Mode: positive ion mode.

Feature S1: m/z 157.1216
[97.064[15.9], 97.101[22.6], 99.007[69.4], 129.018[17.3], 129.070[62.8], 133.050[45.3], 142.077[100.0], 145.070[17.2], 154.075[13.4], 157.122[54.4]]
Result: Likely formula C9H16O2 ([M+H]+, ion C9H17O2+). tR 537 s.

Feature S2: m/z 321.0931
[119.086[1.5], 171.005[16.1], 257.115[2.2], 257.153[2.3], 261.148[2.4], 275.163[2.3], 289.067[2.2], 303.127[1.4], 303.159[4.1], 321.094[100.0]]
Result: Likely formula C14H18O7 ([M+Na]+, ion C14H18NaO7+). This ion alone may not settle the call. Estimated probability 0.80. tR 542 s.
Peaks:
- m/z 119.086 C9H11+
- m/z 289.067 C13H14NaO6+ loss of CH4O
- m/z 321.094 precursor

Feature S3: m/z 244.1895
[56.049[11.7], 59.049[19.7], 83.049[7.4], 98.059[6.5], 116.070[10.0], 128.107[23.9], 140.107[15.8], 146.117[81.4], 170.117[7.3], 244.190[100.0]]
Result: [M+H]+ of C13H25NO3; best candidate, uncertain: CC(C)(O)CON1C(C)(C)CC(=O)CC1(C)C. Estimated probability 0.63. tR 556 s.
Peaks:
- m/z 56.049 C3H6N+ loss of C10H20O3
- m/z 59.049 C3H7O+ loss of C10H19NO2
- m/z 83.049 C5H7O+ loss of C8H19NO2
- m/z 98.059 C5H8NO+ loss of C8H18O2
- m/z 116.070 C5H10NO2+ loss of C8H16O
- m/z 128.107 C7H14NO+ loss of C6H12O2
- m/z 140.107 C8H14NO+ loss of C5H12O2
- m/z 146.117 C7H16NO2+ loss of C6H10O
- m/z 170.117 C9H16NO2+ loss of C4H10O
- m/z 244.190 precursor
Ranked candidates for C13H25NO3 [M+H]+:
- CC(C)(O)CON1C(C)(C)CC(=O)CC1(C)C (0.63)
- CC(C)(O)CON1CCC(=O)C(C)(C)C1(C)C (0.07)
- none of these (0.30)

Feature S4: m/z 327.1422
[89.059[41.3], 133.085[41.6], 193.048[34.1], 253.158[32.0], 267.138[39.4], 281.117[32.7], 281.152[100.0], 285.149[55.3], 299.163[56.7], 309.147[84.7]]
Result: Best ion formula, uncertain: C16H23O7+. tR 546 s.

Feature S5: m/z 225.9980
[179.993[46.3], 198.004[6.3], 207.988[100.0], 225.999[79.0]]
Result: [M+H]+ of C9H7NO2S2, probably 2-(1,3-benzothiazol-2-ylsulfanyl)acetic acid, O=C(O)CSc1nc2ccccc2s1. Class: Benzothiazoles. Estimated probability 0.79. tR 588 s.
Peaks:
- m/z 179.993 C8H6NS2+ loss of CH2O2
- m/z 198.004 C8H8NOS2+ loss of CO
- m/z 207.988 C9H6NOS2+ loss of H2O
- m/z 225.999 precursor
Ranked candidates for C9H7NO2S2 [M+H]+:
- 2-(1,3-benzothiazol-2-ylsulfanyl)acetic acid, O=C(O)CSc1nc2ccccc2s1 (0.79)
- none of these (0.21)

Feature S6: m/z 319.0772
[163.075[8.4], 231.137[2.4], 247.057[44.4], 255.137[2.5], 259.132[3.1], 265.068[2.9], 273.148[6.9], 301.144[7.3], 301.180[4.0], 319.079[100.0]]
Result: Likely calcium adduct ion: CaC14H19N2O2S+. Estimated probability 0.55. tR 537 s.

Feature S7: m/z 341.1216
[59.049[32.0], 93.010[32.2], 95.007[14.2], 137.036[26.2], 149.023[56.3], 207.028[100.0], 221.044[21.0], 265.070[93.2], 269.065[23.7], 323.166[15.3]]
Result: Likely formula C16H20O8 ([M+H]+, ion C16H21O8+). Estimated probability 0.79. tR 571 s.
Peaks:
- m/z 59.049 C3H7O+
- m/z 149.023 C8H5O3+ loss of C8H16O5
- m/z 207.028 C10H7O5+ loss of C6H14O3
- m/z 221.044 C11H9O5+ loss of C5H12O3
- m/z 265.070 C13H13O6+ loss of C3H8O2
- m/z 269.065 C12H13O7+ loss of C4H8O

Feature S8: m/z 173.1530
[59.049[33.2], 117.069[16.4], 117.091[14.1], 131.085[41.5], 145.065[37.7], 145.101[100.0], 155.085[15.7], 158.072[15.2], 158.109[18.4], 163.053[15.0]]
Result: The ion is C10H21O2+. tR 592 s.

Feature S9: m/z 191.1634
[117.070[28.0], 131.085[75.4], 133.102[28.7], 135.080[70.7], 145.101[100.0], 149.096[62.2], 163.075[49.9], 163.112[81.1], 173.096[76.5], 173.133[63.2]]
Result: Best ion formula, uncertain: C10H23O3+. This scan alone may not settle the call. tR 604 s.

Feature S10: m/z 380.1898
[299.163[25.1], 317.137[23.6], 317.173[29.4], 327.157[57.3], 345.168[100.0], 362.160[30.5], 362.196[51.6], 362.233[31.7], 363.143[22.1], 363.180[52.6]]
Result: Best ion formula, uncertain: C16H30NO9+. This spectrum alone may not be enough to confirm it. Much of the strong signal is not assigned to this ion. tR 550 s.

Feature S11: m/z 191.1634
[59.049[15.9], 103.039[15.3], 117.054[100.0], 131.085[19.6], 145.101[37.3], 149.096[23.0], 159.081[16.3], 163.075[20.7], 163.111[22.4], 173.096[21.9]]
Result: Best ion formula, uncertain: C10H23O3+. This scan alone may not settle the call. tR 582 s.

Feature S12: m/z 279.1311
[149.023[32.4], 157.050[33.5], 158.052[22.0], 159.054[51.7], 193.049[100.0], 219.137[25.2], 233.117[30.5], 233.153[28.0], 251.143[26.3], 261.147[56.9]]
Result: By mass alone: 157.050 C8H5N4+. tR 582 s.

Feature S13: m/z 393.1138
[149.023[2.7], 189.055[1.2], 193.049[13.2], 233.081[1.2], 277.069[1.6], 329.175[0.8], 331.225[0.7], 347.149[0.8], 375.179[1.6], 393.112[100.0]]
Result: Tentative formulas, best first: C14H26KO10+ (score 0.14, explains 52%). tR 562 s.

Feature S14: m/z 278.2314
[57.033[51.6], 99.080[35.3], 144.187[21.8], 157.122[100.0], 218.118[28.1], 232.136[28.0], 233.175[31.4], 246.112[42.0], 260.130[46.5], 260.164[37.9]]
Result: Neutral losses: C2H7N to 233.175. By mass alone: 57.033 C3H5O+. tR 543 s.

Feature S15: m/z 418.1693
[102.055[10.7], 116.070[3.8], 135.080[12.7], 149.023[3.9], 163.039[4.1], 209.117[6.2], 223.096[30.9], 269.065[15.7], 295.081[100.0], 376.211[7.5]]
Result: The ion is C18H28NO10+. This ion alone may not settle the call. Much of the strong signal is not assigned to this ion. tR 607 s.

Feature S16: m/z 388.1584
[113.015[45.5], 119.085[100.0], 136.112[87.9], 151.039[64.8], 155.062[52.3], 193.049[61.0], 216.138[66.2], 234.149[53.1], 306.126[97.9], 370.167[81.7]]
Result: The ion is C17H26NO9+. This scan alone may not settle the call. tR 559 s.

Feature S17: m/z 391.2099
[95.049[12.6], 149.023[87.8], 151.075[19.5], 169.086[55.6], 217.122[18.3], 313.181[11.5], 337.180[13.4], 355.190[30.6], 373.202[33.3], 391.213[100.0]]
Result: Likely formula C22H30O6 ([M+H]+, ion C22H31O6+). Estimated probability 0.89. tR 611 s.
Peaks:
- m/z 95.049 C6H7O+
- m/z 149.023 C8H5O3+
- m/z 151.075 C9H11O2+
- m/z 169.086 C9H13O3+
- m/z 217.122 C14H17O2+ loss of C8H14O4
- m/z 337.180 C22H25O3+ loss of 3 H2O
- m/z 355.190 C22H27O4+ loss of 2 H2O
- m/z 391.213 precursor

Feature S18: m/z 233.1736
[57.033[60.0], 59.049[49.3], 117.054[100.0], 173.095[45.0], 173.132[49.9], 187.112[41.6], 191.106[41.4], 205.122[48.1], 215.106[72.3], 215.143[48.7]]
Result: Likely formula C12H24O4 ([M+H]+, ion C12H25O4+). tR 534 s.

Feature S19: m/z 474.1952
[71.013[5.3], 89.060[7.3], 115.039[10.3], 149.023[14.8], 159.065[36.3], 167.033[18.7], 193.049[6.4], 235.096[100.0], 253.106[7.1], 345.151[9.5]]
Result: Likely formula C21H28O11 ([M+NH4]+, ion C21H32NO11+). Estimated probability 0.84. tR 614 s.
Peaks:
- m/z 71.013 C3H3O2+
- m/z 89.060 C4H9O2+
- m/z 115.039 C5H7O3+
- m/z 149.023 C8H5O3+
- m/z 159.065 C7H11O4+
- m/z 167.033 C8H7O4+
- m/z 193.049 C10H9O4+
- m/z 235.096 C13H15O4+
- m/z 253.106 C13H17O5+

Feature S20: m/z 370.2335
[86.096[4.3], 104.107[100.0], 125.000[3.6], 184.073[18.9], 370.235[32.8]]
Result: Tentatively the lipid LPC O-8:0 (C16H36NO6P, [M+H]+). Estimated probability 0.74. tR 562 s.
Peaks:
- m/z 86.096 C5H12N+
- m/z 104.107 C5H14NO+
- m/z 184.073 C5H15NO4P+ loss of C11H22O2
- m/z 370.235 precursor

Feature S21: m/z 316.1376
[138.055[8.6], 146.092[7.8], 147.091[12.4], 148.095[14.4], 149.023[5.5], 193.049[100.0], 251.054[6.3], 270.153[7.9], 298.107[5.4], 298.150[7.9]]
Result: The ion is C14H22NO7+. This scan alone may not settle the call. tR 546 s.

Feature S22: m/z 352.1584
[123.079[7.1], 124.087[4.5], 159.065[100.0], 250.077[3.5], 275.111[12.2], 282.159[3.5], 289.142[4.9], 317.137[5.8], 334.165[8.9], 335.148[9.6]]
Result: Tentatively [2-acetyloxy-3-(2,3-diacetyloxypropoxy)propyl] acetate, CC(=O)OCC(COCC(COC(C)=O)OC(C)=O)OC(C)=O or a related isomer (C14H22O9, [M+NH4]+). Estimated probability 0.51. tR 538 s.
Peaks:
- m/z 159.065 C7H11O4+ loss of C7H15NO5
- m/z 275.111 C12H19O7+ loss of C2H7NO2
Ranked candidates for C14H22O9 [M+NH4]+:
- [2-acetyloxy-3-(2,3-diacetyloxypropoxy)propyl] acetate, CC(=O)OCC(COCC(COC(C)=O)OC(C)=O)OC(C)=O (0.34)
- CC(=O)OCC(COC(C)=O)OC(COC(C)=O)COC(C)=O (0.17)
- CC(=O)OCC(COC(C)=O)OCC(COC(C)=O)OC(C)=O (0.07)
- none of these (0.42)

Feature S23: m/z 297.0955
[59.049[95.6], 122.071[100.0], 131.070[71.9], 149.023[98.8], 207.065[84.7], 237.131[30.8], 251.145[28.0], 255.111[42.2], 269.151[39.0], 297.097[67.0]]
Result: By mass alone: 131.070 C6H11O3+, 122.071 C6H8N3+, 59.049 C3H7O+. tR 536 s.

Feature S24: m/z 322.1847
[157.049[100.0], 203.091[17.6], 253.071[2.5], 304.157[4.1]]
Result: Likely formula C14H24O7 ([M+NH4]+, ion C14H28NO7+). This scan alone may not settle the call. Estimated probability 0.89. tR 579 s.
Peaks:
- m/z 157.049 C7H9O4+ loss of C7H19NO3
- m/z 203.091 C9H15O5+ loss of C5H13NO2

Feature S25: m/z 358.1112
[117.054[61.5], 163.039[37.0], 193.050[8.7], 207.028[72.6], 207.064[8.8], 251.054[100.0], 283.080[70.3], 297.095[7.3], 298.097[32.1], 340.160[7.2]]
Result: Likely formula C15H16O9 ([M+NH4]+, ion C15H20NO9+). Class: Benzene and substituted derivatives. Estimated probability 0.90. tR 555 s.
Peaks:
- m/z 117.054 C5H9O3+
- m/z 163.039 C9H7O3+ loss of C6H13NO6
- m/z 193.050 C10H9O4+ loss of C5H11NO5
- m/z 207.028 C10H7O5+ loss of C5H13NO4
- m/z 207.064 C11H11O4+ loss of C4H9NO5
- m/z 251.054 C12H11O6+ loss of C3H9NO3
- m/z 283.080 C13H15O7+ loss of C2H5NO2

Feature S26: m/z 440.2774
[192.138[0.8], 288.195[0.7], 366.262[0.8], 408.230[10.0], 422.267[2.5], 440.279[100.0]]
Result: Best ion formula, uncertain: C27H38NO4+. tR 534 s.

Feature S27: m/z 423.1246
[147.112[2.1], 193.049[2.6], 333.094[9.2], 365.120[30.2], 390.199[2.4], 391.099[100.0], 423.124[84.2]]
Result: Likely formula C18H24O10 ([M+Na]+, ion C18H24NaO10+). Class: Benzene and substituted derivatives. Estimated probability 0.84. tR 607 s.
Peaks:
- m/z 333.094 C15H18NaO7+ loss of C3H6O3
- m/z 365.120 C16H22NaO8+ loss of C2H2O2
- m/z 391.099 C17H20NaO9+ loss of CH4O
- m/z 423.124 precursor
Ranked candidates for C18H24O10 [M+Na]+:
- COC(=O)C1=C(O)C(C(=O)OC)C2(O)C(C(=O)OC)C(C)CC1C2C(=O)OC (0.25)
- none of these (0.75)

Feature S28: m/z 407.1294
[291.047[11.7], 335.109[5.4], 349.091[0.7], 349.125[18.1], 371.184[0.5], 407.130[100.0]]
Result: Best ion formula, uncertain: C18H24NaO9+. Estimated probability 0.84. tR 586 s.
Peaks:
- m/z 291.047 C12H12NaO7+ loss of C6H12O2
- m/z 335.109 C15H20NaO7+ loss of C3H4O2
- m/z 349.125 C16H22NaO7+ loss of C2H2O2
- m/z 407.130 precursor

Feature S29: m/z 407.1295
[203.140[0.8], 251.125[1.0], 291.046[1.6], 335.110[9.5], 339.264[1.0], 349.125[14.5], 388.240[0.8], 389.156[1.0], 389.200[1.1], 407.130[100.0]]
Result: Likely formula C18H24O9 ([M+Na]+, ion C18H24NaO9+). Estimated probability 0.73. tR 565 s.
Peaks:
- m/z 203.140 C12H20NaO+
- m/z 251.125 C12H20NaO4+ loss of C6H4O5
- m/z 291.046 C12H12NaO7+ loss of C6H12O2
- m/z 335.110 C15H20NaO7+ loss of C3H4O2
- m/z 349.125 C16H22NaO7+ loss of C2H2O2
- m/z 407.130 precursor

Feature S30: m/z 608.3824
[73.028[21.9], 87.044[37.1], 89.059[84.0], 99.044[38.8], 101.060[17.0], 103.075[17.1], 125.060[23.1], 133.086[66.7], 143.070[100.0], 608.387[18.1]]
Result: Likely formula C26H54O14 ([M+NH4]+, ion C26H58NO14+). Estimated probability 0.77. tR 561 s.
Peaks:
- m/z 73.028 C3H5O2+
- m/z 87.044 C4H7O2+
- m/z 89.059 C4H9O2+
- m/z 99.044 C5H7O2+
- m/z 101.060 C5H9O2+
- m/z 103.075 C5H11O2+
- m/z 125.060 C7H9O2+
- m/z 133.086 C6H13O3+
- m/z 143.070 C7H11O3+
- m/z 608.387 precursor
Ranked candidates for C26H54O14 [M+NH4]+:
- HO-PEG13-OH, OCCOCCOCCOCCOCCOCCOCCOCCOCCOCCOCCOCCOCCO (0.17)
- none of these (0.83)

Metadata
Source given for the study: environmental samples
Mass spectrometer: LTQ Orbitrap Elite
Extract: solid phase extraction, PPL 200 mg
Material: bulk seawater dissolved organic matter
Title: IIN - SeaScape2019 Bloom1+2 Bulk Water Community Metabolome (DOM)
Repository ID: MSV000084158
